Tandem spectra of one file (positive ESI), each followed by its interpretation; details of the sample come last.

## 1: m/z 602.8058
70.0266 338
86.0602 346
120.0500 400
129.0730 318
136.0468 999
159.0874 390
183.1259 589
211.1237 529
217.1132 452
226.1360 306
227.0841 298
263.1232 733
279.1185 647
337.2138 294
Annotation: Small ions: 86.0602 C4H8NO+. RT 3.1 min.

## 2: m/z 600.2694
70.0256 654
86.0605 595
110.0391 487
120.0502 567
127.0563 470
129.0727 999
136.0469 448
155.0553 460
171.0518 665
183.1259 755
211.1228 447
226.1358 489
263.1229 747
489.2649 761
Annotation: Small ions: 86.0605 C4H8NO+. RT 3.0 min.

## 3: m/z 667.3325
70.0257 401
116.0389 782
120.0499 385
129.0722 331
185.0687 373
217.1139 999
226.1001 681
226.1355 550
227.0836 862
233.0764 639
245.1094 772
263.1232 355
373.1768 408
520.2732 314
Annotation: No confident match or formula. RT 3.1 min.

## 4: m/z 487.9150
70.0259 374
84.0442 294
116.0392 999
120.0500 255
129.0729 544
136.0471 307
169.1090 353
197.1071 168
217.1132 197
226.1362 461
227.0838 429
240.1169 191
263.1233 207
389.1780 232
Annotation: Small ions: 84.0442 C4H6NO+. RT 3.0 min.

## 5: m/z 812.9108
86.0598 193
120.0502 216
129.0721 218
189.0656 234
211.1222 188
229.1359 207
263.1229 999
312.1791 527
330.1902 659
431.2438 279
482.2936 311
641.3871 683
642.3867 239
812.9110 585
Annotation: Small ions: 86.0598 C4H8NO+. RT 3.1 min.

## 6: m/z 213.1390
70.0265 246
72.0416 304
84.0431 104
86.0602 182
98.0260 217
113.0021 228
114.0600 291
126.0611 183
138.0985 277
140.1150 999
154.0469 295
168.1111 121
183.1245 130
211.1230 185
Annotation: No annotation. RT 3.0 min.

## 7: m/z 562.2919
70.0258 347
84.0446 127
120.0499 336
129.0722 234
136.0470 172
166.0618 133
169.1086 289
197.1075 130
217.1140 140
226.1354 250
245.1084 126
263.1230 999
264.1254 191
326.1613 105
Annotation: Small ions: 169.1086 C7H13N4O+, 84.0446 C4H6NO+. RT 3.2 min.

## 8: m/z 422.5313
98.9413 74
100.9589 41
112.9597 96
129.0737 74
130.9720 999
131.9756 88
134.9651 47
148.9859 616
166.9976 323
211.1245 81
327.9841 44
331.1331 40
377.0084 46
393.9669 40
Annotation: Likely inorganic or metal-containing ion. Estimated probability 0.80. RT 4.0 min.

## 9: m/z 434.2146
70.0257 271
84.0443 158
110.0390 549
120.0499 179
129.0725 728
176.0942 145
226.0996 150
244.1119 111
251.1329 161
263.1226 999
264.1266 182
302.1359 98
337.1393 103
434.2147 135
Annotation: Small ions: 84.0443 C4H6NO+. RT 2.8 min.

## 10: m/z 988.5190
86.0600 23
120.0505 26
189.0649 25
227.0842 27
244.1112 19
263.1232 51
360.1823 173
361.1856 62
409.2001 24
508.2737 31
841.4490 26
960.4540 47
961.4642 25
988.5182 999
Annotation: Small ions: 86.0600 C4H8NO+. RT 3.5 min.

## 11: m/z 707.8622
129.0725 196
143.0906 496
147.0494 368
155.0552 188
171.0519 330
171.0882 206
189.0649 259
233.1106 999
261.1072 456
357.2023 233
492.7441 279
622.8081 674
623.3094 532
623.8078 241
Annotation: Not annotated. RT 2.8 min.

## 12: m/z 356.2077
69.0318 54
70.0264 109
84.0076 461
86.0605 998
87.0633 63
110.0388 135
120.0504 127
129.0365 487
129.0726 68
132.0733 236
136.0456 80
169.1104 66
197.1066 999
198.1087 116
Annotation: Small ions: 86.0605 C4H8NO+, 84.0076 C3H2NO2+. RT 3.1 min.

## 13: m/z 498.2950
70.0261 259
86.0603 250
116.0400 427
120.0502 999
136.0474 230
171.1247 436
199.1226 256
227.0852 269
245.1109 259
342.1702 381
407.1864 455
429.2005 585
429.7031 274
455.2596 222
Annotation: Small ions: 86.0603 C4H8NO+. RT 3.5 min.

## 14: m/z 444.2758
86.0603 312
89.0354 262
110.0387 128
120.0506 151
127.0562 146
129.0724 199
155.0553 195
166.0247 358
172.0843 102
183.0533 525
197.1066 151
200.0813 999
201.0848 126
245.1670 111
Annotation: Small ions: 166.0247 C6H4N3O3+, 86.0603 C4H8NO+. RT 2.7 min.

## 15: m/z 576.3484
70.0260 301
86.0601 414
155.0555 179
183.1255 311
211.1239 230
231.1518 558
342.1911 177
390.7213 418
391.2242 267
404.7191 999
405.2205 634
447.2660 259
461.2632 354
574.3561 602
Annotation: Small ions: 86.0601 C4H8NO+. RT 3.4 min.

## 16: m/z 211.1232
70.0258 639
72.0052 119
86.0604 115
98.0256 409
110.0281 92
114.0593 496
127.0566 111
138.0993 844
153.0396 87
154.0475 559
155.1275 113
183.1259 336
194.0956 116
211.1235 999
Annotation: Precursor loses NH3 to 194.0956. RT 2.7 min.

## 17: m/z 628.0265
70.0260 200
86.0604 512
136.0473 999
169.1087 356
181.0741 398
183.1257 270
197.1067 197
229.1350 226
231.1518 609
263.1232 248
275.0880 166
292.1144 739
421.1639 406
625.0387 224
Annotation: Small ions: 169.1087 C7H13N4O+, 86.0604 C4H8NO+. RT 3.6 min.

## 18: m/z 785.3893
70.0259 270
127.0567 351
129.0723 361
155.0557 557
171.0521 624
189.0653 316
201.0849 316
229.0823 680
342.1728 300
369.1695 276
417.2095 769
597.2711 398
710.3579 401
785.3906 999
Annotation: No annotation. RT 2.7 min.

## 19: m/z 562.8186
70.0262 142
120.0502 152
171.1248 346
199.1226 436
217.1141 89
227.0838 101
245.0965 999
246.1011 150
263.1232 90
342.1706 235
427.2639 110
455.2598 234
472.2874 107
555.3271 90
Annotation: Unknown. RT 3.4 min.

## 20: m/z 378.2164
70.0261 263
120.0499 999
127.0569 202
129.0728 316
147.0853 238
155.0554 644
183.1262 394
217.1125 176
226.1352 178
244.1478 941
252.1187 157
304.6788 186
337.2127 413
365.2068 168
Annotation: No confident match or formula. RT 2.8 min.

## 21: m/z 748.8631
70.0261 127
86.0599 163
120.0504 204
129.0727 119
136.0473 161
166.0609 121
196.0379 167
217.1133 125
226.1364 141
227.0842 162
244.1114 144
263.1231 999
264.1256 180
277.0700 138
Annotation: Small ions: 86.0599 C4H8NO+. RT 3.2 min.

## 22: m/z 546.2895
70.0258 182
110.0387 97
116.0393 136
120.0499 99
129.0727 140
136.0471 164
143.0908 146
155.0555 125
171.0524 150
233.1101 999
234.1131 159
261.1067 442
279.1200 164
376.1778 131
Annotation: No annotation. RT 2.7 min.

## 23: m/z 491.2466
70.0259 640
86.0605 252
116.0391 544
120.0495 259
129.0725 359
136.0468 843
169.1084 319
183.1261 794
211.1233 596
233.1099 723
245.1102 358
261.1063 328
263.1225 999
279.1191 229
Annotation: Small ions: 169.1084 C7H13N4O+, 86.0605 C4H8NO+. RT 2.8 min.

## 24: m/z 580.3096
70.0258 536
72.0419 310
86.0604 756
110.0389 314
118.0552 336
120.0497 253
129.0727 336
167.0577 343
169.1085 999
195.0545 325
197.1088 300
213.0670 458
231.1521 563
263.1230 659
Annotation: Small ions: 169.1085 C7H13N4O+, 86.0604 C4H8NO+. RT 3.8 min.

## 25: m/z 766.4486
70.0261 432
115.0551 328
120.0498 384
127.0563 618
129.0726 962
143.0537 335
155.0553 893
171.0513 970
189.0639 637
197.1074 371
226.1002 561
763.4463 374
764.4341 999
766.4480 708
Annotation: Not annotated. RT 2.8 min.

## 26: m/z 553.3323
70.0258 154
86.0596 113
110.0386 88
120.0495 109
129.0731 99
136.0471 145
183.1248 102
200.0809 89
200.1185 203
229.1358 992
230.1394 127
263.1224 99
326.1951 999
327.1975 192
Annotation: Small ions: 86.0596 C4H8NO+. RT 3.1 min.

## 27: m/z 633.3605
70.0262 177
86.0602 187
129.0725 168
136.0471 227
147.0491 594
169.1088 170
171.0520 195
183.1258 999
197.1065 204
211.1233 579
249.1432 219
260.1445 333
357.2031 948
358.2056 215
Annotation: Small ions: 169.1088 C7H13N4O+, 86.0602 C4H8NO+. RT 2.8 min.

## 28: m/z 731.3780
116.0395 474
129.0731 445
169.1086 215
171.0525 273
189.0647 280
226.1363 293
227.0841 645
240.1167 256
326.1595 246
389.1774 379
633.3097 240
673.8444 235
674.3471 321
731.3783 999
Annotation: Small ions: 169.1086 C7H13N4O+. RT 2.9 min.

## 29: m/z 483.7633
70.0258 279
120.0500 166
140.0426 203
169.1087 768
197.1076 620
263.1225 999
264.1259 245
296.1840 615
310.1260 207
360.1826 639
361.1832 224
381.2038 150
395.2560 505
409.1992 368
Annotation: Small ions: 169.1087 C7H13N4O+. RT 3.5 min.

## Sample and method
Sample origin: Staphylococcus sp.
Instrument: impact HD
Study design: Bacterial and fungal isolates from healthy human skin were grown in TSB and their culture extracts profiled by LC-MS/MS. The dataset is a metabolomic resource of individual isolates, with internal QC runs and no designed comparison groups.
Run details: material: culture extract of skin isolate; extract: SPE HLB, 100% MeOH elution; medium: TSB; setting: human skin isolate
Title: Human Skin Microbiome Isolates
